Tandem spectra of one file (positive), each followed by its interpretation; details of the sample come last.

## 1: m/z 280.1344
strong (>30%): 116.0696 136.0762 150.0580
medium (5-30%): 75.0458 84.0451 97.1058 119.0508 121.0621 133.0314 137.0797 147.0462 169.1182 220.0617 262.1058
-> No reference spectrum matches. Tentative formulas, best first: C15H22NO2S+ (55% of fragment height). Low-mass fragments fit 116.0696 C5H10NO2+, 84.0451 C4H6NO+. RT 0.7 min.

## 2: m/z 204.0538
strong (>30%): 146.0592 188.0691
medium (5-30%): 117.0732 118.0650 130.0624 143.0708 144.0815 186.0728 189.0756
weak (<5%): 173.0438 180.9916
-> Likely calcium adduct ion: CaC6H14NO4+. RT 1.1 min.

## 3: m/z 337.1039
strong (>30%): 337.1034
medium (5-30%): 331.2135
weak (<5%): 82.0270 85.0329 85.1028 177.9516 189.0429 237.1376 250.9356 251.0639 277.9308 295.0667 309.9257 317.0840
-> Ion formula C18H18NaO5+; adduct and structure open. This ion alone may not settle the call. RT 0.6 min.

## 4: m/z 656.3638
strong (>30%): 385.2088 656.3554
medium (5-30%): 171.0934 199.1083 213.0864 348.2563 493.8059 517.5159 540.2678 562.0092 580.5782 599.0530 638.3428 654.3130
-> Ion formula C29H50N7O10+; adduct and structure open. This scan alone may not settle the call. RT 2.1 min.

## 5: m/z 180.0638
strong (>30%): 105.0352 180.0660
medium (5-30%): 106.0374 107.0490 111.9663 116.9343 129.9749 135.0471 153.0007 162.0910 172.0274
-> Ion formula C9H10NO3+; adduct and structure open. This scan alone may not settle the call. Some main peaks are unassigned, so the spectrum may be mixed. RT 1.5 min.

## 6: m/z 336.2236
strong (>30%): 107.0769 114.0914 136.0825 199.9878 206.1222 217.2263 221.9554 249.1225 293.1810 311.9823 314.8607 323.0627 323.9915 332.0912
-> Ion formula C18H30N3O3+; adduct and structure open. This scan alone may not settle the call. Some main peaks are unassigned, so the spectrum may be mixed. RT 1.4 min.

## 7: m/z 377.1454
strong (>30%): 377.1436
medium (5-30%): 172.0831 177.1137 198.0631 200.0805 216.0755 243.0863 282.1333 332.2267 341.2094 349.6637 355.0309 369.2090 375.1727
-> Tentatively Riboflavin, Cc1cc2nc3c(=O)[nH]c(=O)nc-3n(CC(O)C(O)C(O)CO)c2cc1C (C17H20N4O6, [M+H]+). RT 2.3 min.

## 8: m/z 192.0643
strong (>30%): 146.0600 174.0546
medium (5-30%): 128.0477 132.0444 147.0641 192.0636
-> Likely (2-oxo-2,3-dihydro-1H-indol-3-yl)acetic acid, O=C(O)CC1C(O)=Nc2ccccc21 (C10H9NO3, [M+H]+). Likely class: Indoles and derivatives. RT 2.1 min.
Possible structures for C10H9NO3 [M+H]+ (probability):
(2-oxo-2,3-dihydro-1H-indol-3-yl)acetic acid, O=C(O)CC1C(O)=Nc2ccccc21 (0.78)
4-hydroxy-1,2-dihydroquinoline-2-carboxylic acid, O=C(O)C1C=C(O)c2ccccc2N1 (0.03)
none of these (0.19)
Peaks:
192.0636 precursor
174.0546 C10H8NO2+ (loss of H2O)
146.0600 C9H8NO+ (loss of CH2O2)
132.0444 C8H6NO+ from *C1C(O)=Nc2ccccc21
128.0477 C9H6N+ (loss of CH2O2 + H2O)

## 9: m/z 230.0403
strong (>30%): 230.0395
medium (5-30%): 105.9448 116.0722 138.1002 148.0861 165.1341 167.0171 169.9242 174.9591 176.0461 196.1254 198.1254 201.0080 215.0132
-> Best ion formula, uncertain: C10H9NNaO4+. This ion alone may not settle the call. RT 1.5 min.

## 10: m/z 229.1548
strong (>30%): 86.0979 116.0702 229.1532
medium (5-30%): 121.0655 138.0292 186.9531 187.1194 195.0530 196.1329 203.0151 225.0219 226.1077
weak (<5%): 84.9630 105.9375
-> Likely formula C11H20N2O3 ([M+H]+, ion C11H21N2O3+). Likely class: Carboxylic acids and derivatives. RT 0.9 min.
Possible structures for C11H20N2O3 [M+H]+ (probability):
H-Ile-Pro-OH, CCC(C)C(N)C(=O)N1CCCC1C(=O)O (0.15)
Leucylproline, CC(C)CC(N)C(=O)N1CCCC1C(=O)O (0.09)
none of these (0.76)
Peaks:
229.1532 precursor
121.0655 C8H9O+
116.0702 C5H10NO2+

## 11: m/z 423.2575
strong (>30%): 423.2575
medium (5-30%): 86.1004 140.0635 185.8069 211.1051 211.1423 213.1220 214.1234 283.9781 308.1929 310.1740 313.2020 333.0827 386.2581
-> Ion formula C21H35N4O5+; adduct and structure open. This scan alone may not settle the call. RT 1.9 min.

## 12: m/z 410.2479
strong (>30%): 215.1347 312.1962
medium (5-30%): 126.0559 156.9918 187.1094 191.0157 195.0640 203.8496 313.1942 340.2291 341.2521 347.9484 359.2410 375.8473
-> Best ion formula, uncertain: C20H33N4O5+. What was isolated is the M+1 isotope of that ion. RT 1.7 min.

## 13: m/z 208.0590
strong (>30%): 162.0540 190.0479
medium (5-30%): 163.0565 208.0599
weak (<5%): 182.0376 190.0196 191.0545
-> Likely formula C10H9NO4 ([M+H]+, ion C10H10NO4+). This scan alone may not settle the call. RT 1.5 min.
Peaks:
208.0599 precursor
190.0479 C10H8NO3+ (loss of H2O)
162.0540 C9H8NO2+ (loss of CH2O2)

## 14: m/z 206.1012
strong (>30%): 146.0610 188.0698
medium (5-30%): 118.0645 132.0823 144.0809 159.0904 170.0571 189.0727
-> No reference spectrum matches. No confident formula. Low-mass fragments fit 144.0809 C10H10N+. RT 0.9 min.

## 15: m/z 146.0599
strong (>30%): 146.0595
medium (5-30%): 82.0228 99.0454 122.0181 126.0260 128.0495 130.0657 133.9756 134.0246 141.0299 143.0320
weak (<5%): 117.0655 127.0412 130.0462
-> Best ion formula, uncertain: C9H8NO+. May be an in-source fragment. RT 2.2 min.

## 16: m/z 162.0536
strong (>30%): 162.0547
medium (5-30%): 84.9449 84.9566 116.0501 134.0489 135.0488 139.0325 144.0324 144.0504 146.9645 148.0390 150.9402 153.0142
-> Ion formula C9H8NO2+; adduct and structure open. This scan alone may not settle the call. RT 1.5 min.

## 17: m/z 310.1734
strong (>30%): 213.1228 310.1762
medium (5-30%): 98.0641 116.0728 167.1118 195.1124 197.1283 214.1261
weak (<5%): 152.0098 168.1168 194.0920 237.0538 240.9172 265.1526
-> Best ion formula, uncertain: C15H24N3O4+. RT 0.6 min.
Possible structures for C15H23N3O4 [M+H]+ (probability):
Pro-Pro-Pro, O=C(O)C1CCCN1C(=O)C1CCCN1C(=O)C1CCCN1 (0.40)
none of these (0.60)
Peaks:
310.1762 precursor
265.1526 C14H21N2O3+ (loss of CH3NO)
213.1228 C10H17N2O3+ (loss of C5H7NO)
197.1283 C10H17N2O2+
195.1124 C10H15N2O2+
194.0920 C9H12N3O2+

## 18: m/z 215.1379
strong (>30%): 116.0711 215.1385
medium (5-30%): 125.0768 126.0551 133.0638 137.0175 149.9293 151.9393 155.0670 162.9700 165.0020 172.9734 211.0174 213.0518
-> Likely formula C10H18N2O3 ([M+H]+, ion C10H19N2O3+). This scan alone may not settle the call. RT 0.6 min.
Possible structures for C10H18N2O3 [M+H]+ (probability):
Valylproline, CC(C)C(N)C(=O)N1CCCC1C(=O)O (0.11)
none of these (0.89)
Peaks:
215.1385 precursor
133.0638 C9H9O+ (loss of CH10N2O2)
126.0551 C6H8NO2+ (loss of C4H11NO)
116.0711 C5H10NO2+ (loss of C5H9NO)

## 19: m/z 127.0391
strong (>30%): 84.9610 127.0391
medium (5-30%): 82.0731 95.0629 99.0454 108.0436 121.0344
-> Ion formula C6H7O3+; adduct and structure open. This scan alone may not settle the call. Some main peaks are unassigned, so the spectrum may be mixed. RT 0.7 min.

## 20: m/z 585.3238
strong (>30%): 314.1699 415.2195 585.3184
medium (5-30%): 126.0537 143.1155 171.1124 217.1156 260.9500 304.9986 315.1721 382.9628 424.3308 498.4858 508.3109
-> Likely formula C26H44N6O9 ([M+H]+, ion C26H45N6O9+). Likely class: Polypeptides. This scan alone may not settle the call. RT 1.9 min.
Possible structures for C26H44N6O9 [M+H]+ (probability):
CC(N)C(=O)NC(C(=O)NC(C(=O)N1CCCC1C(=O)N1CCCC1C(=O)NC(C(=O)O)C(C)O)C(C)O)C(C)C (in silico) (0.14)
none of these (0.86)
Peaks:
585.3184 precursor
508.3109 C25H42N5O6+ (loss of CH3NO3)
314.1699 C14H24N3O5+
171.1124 C8H15N2O2+
126.0537 C6H8NO2+

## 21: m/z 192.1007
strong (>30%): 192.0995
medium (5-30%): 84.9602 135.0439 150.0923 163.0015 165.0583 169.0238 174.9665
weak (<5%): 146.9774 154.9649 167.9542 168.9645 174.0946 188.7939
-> Best ion formula, uncertain: C11H14NO2+. RT 2.1 min.

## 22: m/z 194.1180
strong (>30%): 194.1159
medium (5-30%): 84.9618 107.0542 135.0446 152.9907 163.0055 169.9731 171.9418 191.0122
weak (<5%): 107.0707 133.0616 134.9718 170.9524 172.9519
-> Ion formula C11H16NO2+; adduct and structure open. This scan alone may not settle the call. RT 1.7 min.

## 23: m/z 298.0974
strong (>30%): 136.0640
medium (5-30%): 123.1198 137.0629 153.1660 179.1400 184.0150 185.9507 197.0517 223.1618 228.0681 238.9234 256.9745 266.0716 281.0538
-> Tentatively 5'-methylthioadenosine, CSCC1OC(n2cnc3c(N)ncnc32)C(O)C1O (C11H15N5O3S, [M+H]+). This scan alone may not settle the call. RT 1.0 min.
Possible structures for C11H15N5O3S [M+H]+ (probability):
5'-methylthioadenosine, CSCC1OC(n2cnc3c(N)ncnc32)C(O)C1O (0.68)
none of these (0.32)
Peaks:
266.0716 C10H12N5O2S+ (loss of CH4O)
137.0629 C5H13O2S+

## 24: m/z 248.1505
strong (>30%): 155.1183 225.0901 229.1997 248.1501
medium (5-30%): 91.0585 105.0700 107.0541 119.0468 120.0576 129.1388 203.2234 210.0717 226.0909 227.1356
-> Best ion formula, uncertain: C11H22NO5+. This scan alone may not settle the call. Some main peaks are unassigned, so the spectrum may be mixed. RT 2.3 min.

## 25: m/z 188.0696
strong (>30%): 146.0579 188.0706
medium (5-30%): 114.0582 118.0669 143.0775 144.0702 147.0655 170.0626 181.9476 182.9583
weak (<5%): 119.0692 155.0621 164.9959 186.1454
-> Ion formula C11H10NO2+; adduct and structure open. RT 0.9 min.

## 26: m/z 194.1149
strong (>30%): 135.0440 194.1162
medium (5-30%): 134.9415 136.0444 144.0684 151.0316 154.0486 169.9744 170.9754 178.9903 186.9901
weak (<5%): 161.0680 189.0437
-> Ion formula C11H16NO2+; adduct and structure open. This scan alone may not settle the call. RT 1.7 min.

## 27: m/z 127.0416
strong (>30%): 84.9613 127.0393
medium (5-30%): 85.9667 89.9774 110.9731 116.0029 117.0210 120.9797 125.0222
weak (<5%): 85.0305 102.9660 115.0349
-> Likely inorganic or metal-containing ion. RT 1.3 min.

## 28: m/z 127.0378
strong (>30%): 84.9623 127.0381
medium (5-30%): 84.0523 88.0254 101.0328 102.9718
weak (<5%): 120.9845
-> Likely inorganic or metal-containing ion. RT 1.6 min.

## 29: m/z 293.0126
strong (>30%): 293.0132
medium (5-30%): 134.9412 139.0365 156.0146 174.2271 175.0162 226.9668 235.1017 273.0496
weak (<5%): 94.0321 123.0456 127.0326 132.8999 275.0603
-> Best ion formula, uncertain: C9H10N4NaO2S2+. This scan alone may not settle the call. RT 2.2 min.

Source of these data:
Organism: Homo sapiens
MS platform: impact
Study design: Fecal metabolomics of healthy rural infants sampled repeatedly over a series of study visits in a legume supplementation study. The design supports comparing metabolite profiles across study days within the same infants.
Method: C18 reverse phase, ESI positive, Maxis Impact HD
Clinical group: healthy
Material: feces
Time: day 2
Extract: ethanol-water (9:1)
Study: Malawi Legume Study
MassIVE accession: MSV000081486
